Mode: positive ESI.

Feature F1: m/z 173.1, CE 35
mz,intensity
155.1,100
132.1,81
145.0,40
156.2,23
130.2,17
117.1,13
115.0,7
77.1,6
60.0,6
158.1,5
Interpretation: Ion formula probably C8H17N2O2+. This ion alone may not settle the call. tR 712 s.

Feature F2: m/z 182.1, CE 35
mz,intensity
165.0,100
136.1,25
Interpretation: Ion formula probably C9H12NO3+. tR 723 s.

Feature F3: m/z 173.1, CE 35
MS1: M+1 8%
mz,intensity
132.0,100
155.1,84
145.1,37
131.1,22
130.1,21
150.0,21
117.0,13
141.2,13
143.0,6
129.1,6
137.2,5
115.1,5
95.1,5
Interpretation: Ion formula probably C8H17N2O2+. This ion alone may not settle the call. tR 737 s.

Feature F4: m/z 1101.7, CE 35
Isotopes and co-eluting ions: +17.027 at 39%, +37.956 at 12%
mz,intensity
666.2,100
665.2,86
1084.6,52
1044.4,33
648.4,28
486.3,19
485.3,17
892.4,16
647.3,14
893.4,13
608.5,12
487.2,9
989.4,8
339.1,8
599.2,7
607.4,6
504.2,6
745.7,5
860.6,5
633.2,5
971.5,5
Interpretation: Tentatively Aureobasidin A, CCC(C)C1NC(=O)C2CCCN2C(=O)C(Cc2ccccc2)N(C)C(=O)C(Cc2ccccc2)NC(=O)C(C(C)C)N(C)C(=O)C(C(C)CC)OC(=O)C(C(C)(C)O)N(C)C(=O)C(CC(C)C)NC(=O)C(C(C)C)N(C)C1=O or a related isomer (C60H92N8O11, [M+H]+). Confidence 0.56. tR 757 s.
Possible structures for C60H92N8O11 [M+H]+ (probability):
Aureobasidin A, CCC(C)C1NC(=O)C2CCCN2C(=O)C(Cc2ccccc2)N(C)C(=O)C(Cc2ccccc2)NC(=O)C(C(C)C)N(C)C(=O)C(C(C)CC)OC(=O)C(C(C)(C)O)N(C)C(=O)C(CC(C)C)NC(=O)C(C(C)C)N(C)C1=O, p=0.56
none of these, p=0.44

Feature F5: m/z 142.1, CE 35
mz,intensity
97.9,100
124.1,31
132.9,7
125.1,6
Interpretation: Ion formula probably C6H12N3O+. This scan alone may not settle the call. tR 758 s.

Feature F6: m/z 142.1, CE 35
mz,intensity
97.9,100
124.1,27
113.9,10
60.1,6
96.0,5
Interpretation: Ion formula probably C6H12N3O+. This scan alone may not settle the call. tR 789 s.

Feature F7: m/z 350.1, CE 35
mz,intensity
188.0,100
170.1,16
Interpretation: Ion formula probably C13H20NO8S+. This scan alone may not settle the call. Confidence 0.83. tR 793 s.

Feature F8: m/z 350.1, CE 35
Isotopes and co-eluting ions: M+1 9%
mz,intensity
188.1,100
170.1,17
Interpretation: Likely formula C13H19NO8S ([M+H]+, ion C13H20NO8S+). This scan alone may not settle the call. Confidence 0.79. tR 794 s.

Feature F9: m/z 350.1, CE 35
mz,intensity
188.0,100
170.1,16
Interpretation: Ion formula probably C13H20NO8S+. This scan alone may not settle the call. tR 796 s.

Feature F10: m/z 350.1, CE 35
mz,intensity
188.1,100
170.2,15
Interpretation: Ion formula probably C13H20NO8S+. This scan alone may not settle the call. Confidence 0.83. tR 798 s.

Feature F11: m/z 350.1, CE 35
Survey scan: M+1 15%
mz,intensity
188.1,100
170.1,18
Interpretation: Ion formula probably C13H20NO8S+. This scan alone may not settle the call. Confidence 0.83. tR 800 s.

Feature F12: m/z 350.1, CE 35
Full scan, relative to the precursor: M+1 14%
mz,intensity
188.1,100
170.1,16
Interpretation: Ion formula probably C13H20NO8S+. This scan alone may not settle the call. tR 802 s.

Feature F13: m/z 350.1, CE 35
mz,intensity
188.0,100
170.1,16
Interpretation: Likely formula C13H19NO8S ([M+H]+, ion C13H20NO8S+). This scan alone may not settle the call. Confidence 0.79. tR 804 s.

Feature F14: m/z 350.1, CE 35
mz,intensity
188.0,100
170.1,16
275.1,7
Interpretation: Likely formula C13H19NO8S ([M+H]+, ion C13H20NO8S+). This scan alone may not settle the call. Confidence 0.78. tR 807 s.

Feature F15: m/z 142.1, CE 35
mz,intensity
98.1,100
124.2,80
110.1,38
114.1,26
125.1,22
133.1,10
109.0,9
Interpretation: Ion formula probably C6H12N3O+. This scan alone may not settle the call. tR 837 s.

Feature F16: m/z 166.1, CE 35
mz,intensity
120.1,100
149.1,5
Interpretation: Ion formula probably C9H12NO2+. tR 846 s.

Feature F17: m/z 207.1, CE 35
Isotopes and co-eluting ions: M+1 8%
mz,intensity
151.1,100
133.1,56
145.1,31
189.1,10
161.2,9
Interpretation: Ion formula probably C11H15N2O2+. This ion alone may not settle the call. tR 847 s.

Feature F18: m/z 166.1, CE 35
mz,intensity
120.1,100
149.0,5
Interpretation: Ion formula probably C9H12NO2+. This scan alone may not settle the call. tR 848 s.

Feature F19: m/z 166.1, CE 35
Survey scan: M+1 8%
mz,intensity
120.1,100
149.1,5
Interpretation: Ion formula probably C9H12NO2+. This scan alone may not settle the call. tR 850 s.

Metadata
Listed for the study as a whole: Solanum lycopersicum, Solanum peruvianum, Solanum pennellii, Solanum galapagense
MS platform: LTQ-FT (Thermo Fisher Scientific)
This injection: organism: Solanum peruvianum; cultivar: LA0372; tissue: fruit
Data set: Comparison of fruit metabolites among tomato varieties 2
